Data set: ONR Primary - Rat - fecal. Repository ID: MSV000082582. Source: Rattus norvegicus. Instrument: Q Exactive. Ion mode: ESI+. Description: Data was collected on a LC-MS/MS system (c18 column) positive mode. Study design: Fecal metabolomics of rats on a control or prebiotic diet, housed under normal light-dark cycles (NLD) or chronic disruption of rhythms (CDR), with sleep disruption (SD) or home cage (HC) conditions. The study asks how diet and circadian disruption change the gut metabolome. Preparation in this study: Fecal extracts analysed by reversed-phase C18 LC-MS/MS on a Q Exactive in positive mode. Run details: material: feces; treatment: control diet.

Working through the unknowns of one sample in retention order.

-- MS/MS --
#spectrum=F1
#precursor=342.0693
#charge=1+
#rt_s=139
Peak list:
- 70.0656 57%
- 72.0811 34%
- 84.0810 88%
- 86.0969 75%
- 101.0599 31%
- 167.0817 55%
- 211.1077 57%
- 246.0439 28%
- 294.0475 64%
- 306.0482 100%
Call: Neutral losses: 2 H2O to 306.0482. Low-mass fragments fit 86.0969 C5H12N+, 84.0810 C5H10N+, 72.0811 C4H10N+, 70.0656 C4H8N+.

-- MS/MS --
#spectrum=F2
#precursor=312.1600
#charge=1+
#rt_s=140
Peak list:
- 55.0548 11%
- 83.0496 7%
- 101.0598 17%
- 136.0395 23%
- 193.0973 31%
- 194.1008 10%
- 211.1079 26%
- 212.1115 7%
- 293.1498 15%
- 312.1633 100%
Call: Tentative composition C19H22NO3+. A better scan would help confirm this.

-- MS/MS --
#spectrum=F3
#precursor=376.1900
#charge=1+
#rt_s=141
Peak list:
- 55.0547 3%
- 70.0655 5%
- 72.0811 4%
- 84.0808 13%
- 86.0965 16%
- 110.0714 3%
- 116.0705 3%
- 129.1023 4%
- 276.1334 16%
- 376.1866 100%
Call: Formula candidates: C16H30N3O5S+ (score 0.11, explains 86%). Low-mass fragments fit 116.0705 C5H10NO2+, 86.0965 C5H12N+, 84.0808 C5H10N+, 72.0811 C4H10N+, 70.0655 C4H8N+, 55.0547 C4H7+.
